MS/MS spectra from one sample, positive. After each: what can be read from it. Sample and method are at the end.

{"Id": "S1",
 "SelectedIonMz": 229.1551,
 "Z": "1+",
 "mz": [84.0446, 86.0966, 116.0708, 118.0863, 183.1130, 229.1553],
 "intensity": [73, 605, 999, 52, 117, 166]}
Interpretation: Mass differences fit C2H6O to 183.1130. Peaks explained: 183.1130 C9H15N2O2+, 116.0708 C5H10NO2+, 86.0966 C5H12N+. Tentatively H-Ile-Pro-OH, CCC(C)C(N)C(=O)N1CCCC1C(=O)O or a related isomer (C11H20N2O3, [M+H]+). Likely class: Carboxylic acids and derivatives. It comes off at 101 s.
Possible structures for C11H20N2O3 [M+H]+ (probability): 0.18 H-Ile-Pro-OH, CCC(C)C(N)C(=O)N1CCCC1C(=O)O; 0.14 Leucylproline, CC(C)CC(N)C(=O)N1CCCC1C(=O)O; 0.68 not listed

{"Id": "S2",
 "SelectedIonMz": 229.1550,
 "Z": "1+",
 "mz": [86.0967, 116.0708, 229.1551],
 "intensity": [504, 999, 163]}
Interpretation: Likely formula C11H20N2O3 ([M+H]+, ion C11H21N2O3+). Likely class: Carboxylic acids and derivatives. It comes off at 112 s.
Possible structures for C11H20N2O3 [M+H]+ (probability): 0.29 H-Ile-Pro-OH, CCC(C)C(N)C(=O)N1CCCC1C(=O)O; 0.17 Leucylproline, CC(C)CC(N)C(=O)N1CCCC1C(=O)O; 0.54 not listed

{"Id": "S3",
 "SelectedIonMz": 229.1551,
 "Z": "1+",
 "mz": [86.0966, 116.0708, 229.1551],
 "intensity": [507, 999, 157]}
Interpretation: Likely formula C11H20N2O3 ([M+H]+, ion C11H21N2O3+). Likely class: Carboxylic acids and derivatives. It comes off at 118 s.
Possible structures for C11H20N2O3 [M+H]+ (probability): 0.29 H-Ile-Pro-OH, CCC(C)C(N)C(=O)N1CCCC1C(=O)O; 0.17 Leucylproline, CC(C)CC(N)C(=O)N1CCCC1C(=O)O; 0.54 not listed

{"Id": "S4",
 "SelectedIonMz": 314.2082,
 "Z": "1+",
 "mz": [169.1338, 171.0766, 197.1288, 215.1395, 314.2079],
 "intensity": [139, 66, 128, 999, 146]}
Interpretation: Fragment formulas: 215.1395 C10H19N2O3+, 197.1288 C10H17N2O2+, 171.0766 C7H11N2O3+, 169.1338 C9H17N2O+. [M+H]+ of C15H27N3O4; probably Val-Pro-Val, CC(C)C(N)C(=O)N1CCCC1C(=O)NC(C(=O)O)C(C)C or a near isomer. It comes off at 119 s.
Possible structures for C15H27N3O4 [M+H]+ (probability): 0.70 Val-Pro-Val, CC(C)C(N)C(=O)N1CCCC1C(=O)NC(C(=O)O)C(C)C; 0.30 not listed

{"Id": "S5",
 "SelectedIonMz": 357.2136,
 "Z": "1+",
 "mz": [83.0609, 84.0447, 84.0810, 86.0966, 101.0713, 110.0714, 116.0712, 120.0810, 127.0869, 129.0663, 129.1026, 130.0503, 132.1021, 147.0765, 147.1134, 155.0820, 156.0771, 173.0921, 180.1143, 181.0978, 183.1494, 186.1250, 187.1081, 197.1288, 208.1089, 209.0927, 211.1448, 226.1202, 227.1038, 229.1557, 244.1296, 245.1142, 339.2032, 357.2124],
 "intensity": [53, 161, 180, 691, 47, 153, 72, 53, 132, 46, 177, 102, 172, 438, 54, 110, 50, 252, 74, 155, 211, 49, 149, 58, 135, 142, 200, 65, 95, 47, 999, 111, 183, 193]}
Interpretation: Mass differences fit H2O to 339.2032. Tentatively Ile-Pro-Gln, CCC(C)C(N)C(=O)N1CCCC1C(=O)NC(CCC(N)=O)C(=O)O or a related isomer (C16H28N4O5, [M+H]+). It comes off at 119 s.
Possible structures for C16H28N4O5 [M+H]+ (probability): 0.12 Ile-Pro-Gln, CCC(C)C(N)C(=O)N1CCCC1C(=O)NC(CCC(N)=O)C(=O)O; 0.12 Leu-Pro-Gln, CC(C)CC(N)C(=O)N1CCCC1C(=O)NC(CCC(N)=O)C(=O)O; 0.76 not listed

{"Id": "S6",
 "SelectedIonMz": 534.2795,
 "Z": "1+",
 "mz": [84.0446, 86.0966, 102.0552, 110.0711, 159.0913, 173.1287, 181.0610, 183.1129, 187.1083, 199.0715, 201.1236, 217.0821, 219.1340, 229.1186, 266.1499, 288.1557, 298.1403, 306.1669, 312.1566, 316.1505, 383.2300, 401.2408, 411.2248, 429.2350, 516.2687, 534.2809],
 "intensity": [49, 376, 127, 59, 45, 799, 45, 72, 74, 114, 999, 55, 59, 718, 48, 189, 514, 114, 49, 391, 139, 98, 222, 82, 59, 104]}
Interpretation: Likely formula C22H39N5O10 ([M+H]+, ion C22H40N5O10+). A better scan would help confirm this. It comes off at 120 s.

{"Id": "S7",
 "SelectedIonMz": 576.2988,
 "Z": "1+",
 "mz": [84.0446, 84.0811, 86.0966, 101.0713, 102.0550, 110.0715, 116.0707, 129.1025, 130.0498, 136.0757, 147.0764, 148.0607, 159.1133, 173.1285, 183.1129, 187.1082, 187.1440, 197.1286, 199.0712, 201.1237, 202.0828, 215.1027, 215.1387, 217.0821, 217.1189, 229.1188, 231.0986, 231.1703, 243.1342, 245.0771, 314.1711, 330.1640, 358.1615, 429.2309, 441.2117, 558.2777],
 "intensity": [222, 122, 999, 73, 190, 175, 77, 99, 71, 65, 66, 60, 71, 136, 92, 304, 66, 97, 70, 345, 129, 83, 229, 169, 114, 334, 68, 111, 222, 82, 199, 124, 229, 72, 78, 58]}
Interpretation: By mass alone: 173.1285 C8H17N2O2+, 110.0715 C5H8N3+, 102.0550 C4H8NO2+, 86.0966 C5H12N+, 84.0446 C4H6NO+. Commonly read as 110.0715 (histidine immonium), 86.0966 (leucine or isoleucine immonium), 84.0446 (glutamate or glutamine fragment), though other structures fit. Formula: undetermined. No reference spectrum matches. It comes off at 121 s.

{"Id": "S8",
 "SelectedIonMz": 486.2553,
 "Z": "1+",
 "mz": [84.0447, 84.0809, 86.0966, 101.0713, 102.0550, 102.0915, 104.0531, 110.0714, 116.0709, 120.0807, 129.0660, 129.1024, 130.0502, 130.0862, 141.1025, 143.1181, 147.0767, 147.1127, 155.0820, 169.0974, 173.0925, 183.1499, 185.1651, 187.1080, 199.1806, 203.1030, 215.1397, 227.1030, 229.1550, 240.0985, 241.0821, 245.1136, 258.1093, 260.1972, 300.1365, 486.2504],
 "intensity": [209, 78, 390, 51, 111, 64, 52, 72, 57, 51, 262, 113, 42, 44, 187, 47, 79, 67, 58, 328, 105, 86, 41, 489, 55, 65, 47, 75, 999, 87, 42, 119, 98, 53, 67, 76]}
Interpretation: Likely formula C21H35N5O8 ([M+H]+, ion C21H36N5O8+). A better scan would help confirm this. It comes off at 122 s.

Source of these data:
Source: Mus musculus
MS platform: Q Exactive
Sample: material: feces
Study: IHCair BSH mouse fecal QE
Repository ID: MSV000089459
